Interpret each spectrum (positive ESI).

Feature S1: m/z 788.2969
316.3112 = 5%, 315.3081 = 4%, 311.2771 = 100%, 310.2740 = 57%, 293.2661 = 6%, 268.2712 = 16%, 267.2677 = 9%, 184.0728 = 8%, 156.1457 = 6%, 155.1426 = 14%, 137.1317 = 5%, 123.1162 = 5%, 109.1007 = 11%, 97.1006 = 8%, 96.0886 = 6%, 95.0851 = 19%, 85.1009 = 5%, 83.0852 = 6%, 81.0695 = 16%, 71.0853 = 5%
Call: Low-mass fragments fit 155.1426 C10H19O+, 137.1317 C10H17+, 123.1162 C9H15+, 109.1007 C8H13+, 97.1006 C7H13+, 95.0851 C7H11+, 83.0852 C6H11+, 81.0695 C6H9+, 71.0853 C5H11+. Formula: undetermined. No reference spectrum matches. Retention time: 1237 s.

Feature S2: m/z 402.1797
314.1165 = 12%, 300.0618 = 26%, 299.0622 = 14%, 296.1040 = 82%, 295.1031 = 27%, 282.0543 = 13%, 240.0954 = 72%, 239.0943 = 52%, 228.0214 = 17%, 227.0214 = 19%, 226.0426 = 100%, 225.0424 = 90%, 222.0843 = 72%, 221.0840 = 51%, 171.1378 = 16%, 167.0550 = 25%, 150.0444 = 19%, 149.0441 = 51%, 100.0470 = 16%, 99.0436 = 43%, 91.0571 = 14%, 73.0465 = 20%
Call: Low-mass fragments fit 171.1378 C10H19O2+, 149.0441 C5H9O5+, 99.0436 C5H7O2+. Formula: undetermined. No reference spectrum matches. Retention time: 1237 s.

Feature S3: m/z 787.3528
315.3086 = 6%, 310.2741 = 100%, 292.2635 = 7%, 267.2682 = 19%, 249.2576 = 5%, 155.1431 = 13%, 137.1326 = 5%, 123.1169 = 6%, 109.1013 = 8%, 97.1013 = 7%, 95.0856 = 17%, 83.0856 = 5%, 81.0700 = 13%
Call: Low-mass fragments fit 155.1431 C10H19O+, 137.1326 C10H17+, 123.1169 C9H15+, 109.1013 C8H13+, 97.1013 C7H13+, 95.0856 C7H11+, 83.0856 C6H11+, 81.0700 C6H9+. Formula: undetermined. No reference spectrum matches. Retention time: 1237 s.

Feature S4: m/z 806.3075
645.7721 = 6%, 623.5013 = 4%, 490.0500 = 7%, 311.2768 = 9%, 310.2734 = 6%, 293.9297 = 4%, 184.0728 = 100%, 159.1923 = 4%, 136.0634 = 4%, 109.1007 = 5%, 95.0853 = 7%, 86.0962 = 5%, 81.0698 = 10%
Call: Low-mass fragments fit 95.0853 C7H11+, 86.0962 C5H12N+, 81.0698 C6H9+. Formula: undetermined. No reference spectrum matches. Retention time: 1238 s.

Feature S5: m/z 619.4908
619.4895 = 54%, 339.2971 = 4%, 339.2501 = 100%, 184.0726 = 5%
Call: Ion formula probably C36H68NaO6+. Estimated probability 0.72. Retention time: 1239 s.
Peaks:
  m/z 339.2501 C18H36NaO4+
  m/z 619.4895 C36H68NaO6+ precursor

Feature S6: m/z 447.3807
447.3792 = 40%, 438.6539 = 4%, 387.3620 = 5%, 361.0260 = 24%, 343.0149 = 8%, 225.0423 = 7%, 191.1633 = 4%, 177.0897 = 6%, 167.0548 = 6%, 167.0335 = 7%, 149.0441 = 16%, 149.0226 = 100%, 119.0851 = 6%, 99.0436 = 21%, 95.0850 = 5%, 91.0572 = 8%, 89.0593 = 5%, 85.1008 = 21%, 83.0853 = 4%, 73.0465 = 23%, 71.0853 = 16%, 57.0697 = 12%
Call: Low-mass fragments fit 149.0441 C5H9O5+, 119.0851 C9H11+, 99.0436 C5H7O2+, 95.0850 C7H11+, 89.0593 C4H9O2+, 85.1008 C6H13+, 71.0853 C5H11+, 57.0697 C4H9+. Formula: undetermined. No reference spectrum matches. Retention time: 1239 s.

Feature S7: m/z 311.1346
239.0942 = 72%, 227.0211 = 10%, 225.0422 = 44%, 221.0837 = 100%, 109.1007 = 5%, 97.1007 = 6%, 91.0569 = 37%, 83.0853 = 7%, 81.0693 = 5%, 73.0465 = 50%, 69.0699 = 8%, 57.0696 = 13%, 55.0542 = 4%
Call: Likely siloxane background ion. Estimated probability 0.95. Retention time: 1240 s.

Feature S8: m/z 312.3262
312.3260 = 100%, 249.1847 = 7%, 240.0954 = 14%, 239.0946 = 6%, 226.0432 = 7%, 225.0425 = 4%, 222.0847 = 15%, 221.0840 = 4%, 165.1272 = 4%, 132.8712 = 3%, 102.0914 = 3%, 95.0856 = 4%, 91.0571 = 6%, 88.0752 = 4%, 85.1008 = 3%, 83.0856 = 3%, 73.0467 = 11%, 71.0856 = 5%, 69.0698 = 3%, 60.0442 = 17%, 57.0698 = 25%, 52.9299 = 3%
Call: Likely formula C20H41NO ([M+H]+, ion C20H42NO+). Retention time: 1240 s.

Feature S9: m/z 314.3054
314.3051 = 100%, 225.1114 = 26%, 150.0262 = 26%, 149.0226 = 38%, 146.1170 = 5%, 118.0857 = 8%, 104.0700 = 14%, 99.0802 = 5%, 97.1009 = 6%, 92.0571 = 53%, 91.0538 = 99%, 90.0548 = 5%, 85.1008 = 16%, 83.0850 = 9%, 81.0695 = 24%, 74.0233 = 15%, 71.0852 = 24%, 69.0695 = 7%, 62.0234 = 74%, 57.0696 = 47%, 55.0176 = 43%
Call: Likely formula C19H39NO2 ([M+H]+, ion C19H40NO2+). Estimated probability 0.86. Retention time: 1240 s.
Peaks:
  m/z 55.0176 C3H3O+
  m/z 57.0696 C4H9+
  m/z 62.0234 CH4NO2+
  m/z 69.0695 C5H9+
  m/z 71.0852 C5H11+
  m/z 74.0233 C2H4NO2+
  m/z 81.0695 C6H9+
  m/z 83.0850 C6H11+
  m/z 85.1008 C6H13+
  m/z 90.0548 C3H8NO2+
  m/z 91.0538 C7H7+
  m/z 97.1009 C7H13+
  m/z 99.0802 C6H11O+
  m/z 104.0700 C4H10NO2+
  m/z 118.0857 C5H12NO2+ (C14H28 lost)
  m/z 146.1170 C7H16NO2+ (C12H24 lost)
  m/z 314.3051 C19H40NO2+ precursor

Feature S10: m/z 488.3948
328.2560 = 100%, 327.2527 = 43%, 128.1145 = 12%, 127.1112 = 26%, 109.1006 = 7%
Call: The ion is C27H54NO6+. Some main peaks are unassigned, so the spectrum may be mixed. Retention time: 1241 s.

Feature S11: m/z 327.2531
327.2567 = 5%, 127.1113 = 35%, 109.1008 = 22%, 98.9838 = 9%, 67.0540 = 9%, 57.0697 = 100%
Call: Ion formula probably C19H35O4+. Retention time: 1241 s.
Peaks:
  m/z 57.0697 C4H9+
  m/z 67.0540 C5H7+
  m/z 109.1008 C8H13+
  m/z 127.1113 C8H15O+

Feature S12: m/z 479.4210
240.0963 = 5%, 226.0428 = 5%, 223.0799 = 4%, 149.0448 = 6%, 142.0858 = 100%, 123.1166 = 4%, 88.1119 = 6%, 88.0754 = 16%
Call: Low-mass fragments fit 142.0858 C7H12NO2+, 88.1119 C5H14N+, 88.0754 C4H10NO+. Ranked ion formulas (unconfirmed): C29H55N2O3+, score 0.46. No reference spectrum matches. Retention time: 1241 s.

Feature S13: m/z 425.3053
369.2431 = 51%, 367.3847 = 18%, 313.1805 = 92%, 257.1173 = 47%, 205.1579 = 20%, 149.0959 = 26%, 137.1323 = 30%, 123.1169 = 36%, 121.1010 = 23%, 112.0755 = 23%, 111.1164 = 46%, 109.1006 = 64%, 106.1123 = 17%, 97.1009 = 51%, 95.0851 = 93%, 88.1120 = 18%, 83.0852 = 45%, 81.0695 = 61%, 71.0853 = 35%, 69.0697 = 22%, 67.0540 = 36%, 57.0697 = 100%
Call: Ion formula probably C28H41O3+. Estimated probability 0.61. Retention time: 1242 s.
Peaks:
  m/z 57.0697 C4H9+
  m/z 67.0540 C5H7+
  m/z 69.0697 C5H9+
  m/z 71.0853 C5H11+
  m/z 81.0695 C6H9+
  m/z 83.0852 C6H11+
  m/z 95.0851 C7H11+
  m/z 97.1009 C7H13+
  m/z 109.1006 C8H13+
  m/z 111.1164 C8H15+
  m/z 121.1010 C9H13+
  m/z 123.1169 C9H15+
  m/z 137.1323 C10H17+
  m/z 149.0959 C10H13O+
  m/z 205.1579 C14H21O+
  m/z 257.1173 C16H17O3+ (C12H24 lost)

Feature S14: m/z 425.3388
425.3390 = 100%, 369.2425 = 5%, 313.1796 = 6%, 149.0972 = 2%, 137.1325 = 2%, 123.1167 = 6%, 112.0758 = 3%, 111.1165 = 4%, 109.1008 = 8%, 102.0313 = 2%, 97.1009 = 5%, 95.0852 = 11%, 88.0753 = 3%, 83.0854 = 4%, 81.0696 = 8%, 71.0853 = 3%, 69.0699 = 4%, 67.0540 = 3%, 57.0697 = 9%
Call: Low-mass fragments fit 137.1325 C10H17+, 123.1167 C9H15+, 112.0758 C6H10NO+, 111.1165 C8H15+, 109.1008 C8H13+, 97.1009 C7H13+, 95.0852 C7H11+, 88.0753 C4H10NO+, 83.0854 C6H11+, 81.0696 C6H9+, 71.0853 C5H11+, 69.0699 C5H9+, 67.0540 C5H7+, 57.0697 C4H9+. Ranked ion formulas (unconfirmed): C24H45N2O4+, score 0.31. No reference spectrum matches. Retention time: 1243 s.

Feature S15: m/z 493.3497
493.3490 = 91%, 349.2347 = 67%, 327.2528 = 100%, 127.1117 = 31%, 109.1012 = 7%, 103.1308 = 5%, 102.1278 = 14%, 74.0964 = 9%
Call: Ion formula probably C27H50NaO6+. Retention time: 1243 s.
Peaks:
  m/z 109.1012 C8H13+
  m/z 127.1117 C8H15O+
  m/z 327.2528 C19H35O4+ (C8H15NaO2 lost)
  m/z 349.2347 C19H34NaO4+ (C8H16O2 lost)
  m/z 493.3490 C27H50NaO6+ precursor

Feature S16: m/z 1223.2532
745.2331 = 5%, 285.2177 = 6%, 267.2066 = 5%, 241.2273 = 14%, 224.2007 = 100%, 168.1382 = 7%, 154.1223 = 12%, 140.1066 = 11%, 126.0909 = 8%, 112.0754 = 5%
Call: Low-mass fragments fit 168.1382 C10H18NO+, 154.1223 C9H16NO+, 140.1066 C8H14NO+, 126.0909 C7H12NO+, 112.0754 C6H10NO+. Formula: undetermined. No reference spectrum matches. Retention time: 1244 s.

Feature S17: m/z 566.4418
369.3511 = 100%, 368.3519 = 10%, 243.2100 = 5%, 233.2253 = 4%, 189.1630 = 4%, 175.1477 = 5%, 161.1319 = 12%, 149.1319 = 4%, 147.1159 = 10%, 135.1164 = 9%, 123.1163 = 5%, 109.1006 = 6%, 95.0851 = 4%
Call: [M+NH4]+ of C33H56O6; a weak lead is cholesteryl galactoside, CC(C)CCCC(C)C1CCC2C3CC=C4CC(OC5OC(CO)C(O)C(O)C5O)CCC4(C)C3CCC12C or something close to it. Likely class: Steroids and steroid derivatives. Estimated probability 0.52. Retention time: 1246 s.
Peaks:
  m/z 95.0851 C7H11+
  m/z 109.1006 C8H13+
  m/z 123.1163 C9H15+
  m/z 135.1164 C10H15+
  m/z 147.1159 C11H15+
  m/z 149.1319 C11H17+
  m/z 161.1319 C12H17+
  m/z 175.1477 C13H19+
  m/z 189.1630 C14H21+
  m/z 233.2253 C17H29+
  m/z 243.2100 C18H27+
  m/z 368.3519 C23H46NO2+ (C10H14O4 lost)
  m/z 369.3511 C27H45+ (C6H15NO6 lost)
Ranked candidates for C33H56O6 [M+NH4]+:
  cholesteryl galactoside, CC(C)CCCC(C)C1CCC2C3CC=C4CC(OC5OC(CO)C(O)C(O)C5O)CCC4(C)C3CCC12C: 40%
  CC(C)CCCC(C)C1CCC2C3CC=C4C(OC5OC(CO)C(O)C(O)C5O)CCCC4(C)C3CCC12C: 4%
  CC(C)CCCC(C)C1CCC2C3CC=C4CC(OCC(=O)OC(CO)(CO)CO)CCC4(C)C3CCC12C: 3%
  something else: 53%

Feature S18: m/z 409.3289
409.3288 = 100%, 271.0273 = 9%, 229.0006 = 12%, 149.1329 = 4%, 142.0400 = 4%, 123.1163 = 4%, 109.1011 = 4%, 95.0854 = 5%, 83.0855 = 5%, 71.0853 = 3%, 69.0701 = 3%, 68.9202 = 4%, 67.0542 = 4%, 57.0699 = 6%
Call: The ion is C23H46NaO4+. This ion alone may not settle the call. Estimated probability 0.96. Retention time: 1246 s.
Peaks:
  m/z 57.0699 C4H9+
  m/z 67.0542 C5H7+
  m/z 69.0701 C5H9+
  m/z 71.0853 C5H11+
  m/z 83.0855 C6H11+
  m/z 95.0854 C7H11+
  m/z 109.1011 C8H13+
  m/z 123.1163 C9H15+
  m/z 149.1329 C11H17+
  m/z 409.3288 C23H46NaO4+ precursor

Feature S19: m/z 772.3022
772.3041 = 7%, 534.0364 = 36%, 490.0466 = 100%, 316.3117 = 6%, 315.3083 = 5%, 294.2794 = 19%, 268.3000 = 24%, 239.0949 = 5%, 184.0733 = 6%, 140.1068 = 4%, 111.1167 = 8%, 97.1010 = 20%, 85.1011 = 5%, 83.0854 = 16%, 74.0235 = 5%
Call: Low-mass fragments fit 111.1167 C8H15+, 97.1010 C7H13+, 83.0854 C6H11+. Formula: undetermined. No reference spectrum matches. Retention time: 1246 s.

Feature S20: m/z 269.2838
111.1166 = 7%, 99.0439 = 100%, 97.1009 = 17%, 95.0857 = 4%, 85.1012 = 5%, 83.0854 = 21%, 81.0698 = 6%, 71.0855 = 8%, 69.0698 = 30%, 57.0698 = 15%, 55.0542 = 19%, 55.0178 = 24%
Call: Ion formula probably C18H37O+. Retention time: 1247 s.

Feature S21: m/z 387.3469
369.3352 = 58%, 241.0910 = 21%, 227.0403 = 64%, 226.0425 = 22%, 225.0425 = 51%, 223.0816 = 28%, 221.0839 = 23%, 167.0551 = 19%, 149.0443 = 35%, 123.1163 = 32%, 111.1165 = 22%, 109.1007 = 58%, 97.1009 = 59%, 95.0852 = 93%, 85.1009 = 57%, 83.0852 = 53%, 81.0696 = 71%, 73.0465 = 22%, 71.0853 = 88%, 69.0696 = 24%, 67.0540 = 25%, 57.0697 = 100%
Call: A weak lead: MG 20:0, C23H46O4, [M+H]+. Estimated probability 0.55. Retention time: 1247 s.
Peaks:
  m/z 57.0697 C4H9+
  m/z 67.0540 C5H7+
  m/z 69.0696 C5H9+
  m/z 71.0853 C5H11+
  m/z 81.0696 C6H9+
  m/z 83.0852 C6H11+
  m/z 85.1009 C6H13+
  m/z 95.0852 C7H11+
  m/z 97.1009 C7H13+
  m/z 109.1007 C8H13+
  m/z 111.1165 C8H15+
  m/z 123.1163 C9H15+
  m/z 369.3352 C23H45O3+ (H2O lost)

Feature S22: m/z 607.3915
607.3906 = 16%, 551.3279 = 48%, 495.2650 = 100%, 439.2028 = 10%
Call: Likely formula C38H55O4P ([M+H]+, ion C38H56O4P+). Likely class: Organic phosphoric acids and derivatives. Estimated probability 0.87. Retention time: 1247 s.
Peaks:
  m/z 439.2028 C26H32O4P+ (C12H24 lost)
  m/z 495.2650 C30H40O4P+ (C8H16 lost)
  m/z 551.3279 C34H48O4P+ (C4H8 lost)
  m/z 607.3906 C38H56O4P+ precursor
Ranked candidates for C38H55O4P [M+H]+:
  CC(C)(C)c1ccc(OP(=O)(Oc2ccc(C(C)(C)C)cc2C(C)(C)C)Oc2ccc(C(C)(C)C)cc2C(C)(C)C)cc1 (in silico): 16%
  (2-tert-butylphenyl) bis(2,4-ditert-butylphenyl) phosphate, CC(C)(C)c1ccc(OP(=O)(Oc2ccccc2C(C)(C)C)Oc2ccc(C(C)(C)C)cc2C(C)(C)C)c(C(C)(C)C)c1: 4%
  something else: 80%

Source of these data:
Organism or sample type: Homo sapiens
Instrument: Orbitrap Eclipse
Study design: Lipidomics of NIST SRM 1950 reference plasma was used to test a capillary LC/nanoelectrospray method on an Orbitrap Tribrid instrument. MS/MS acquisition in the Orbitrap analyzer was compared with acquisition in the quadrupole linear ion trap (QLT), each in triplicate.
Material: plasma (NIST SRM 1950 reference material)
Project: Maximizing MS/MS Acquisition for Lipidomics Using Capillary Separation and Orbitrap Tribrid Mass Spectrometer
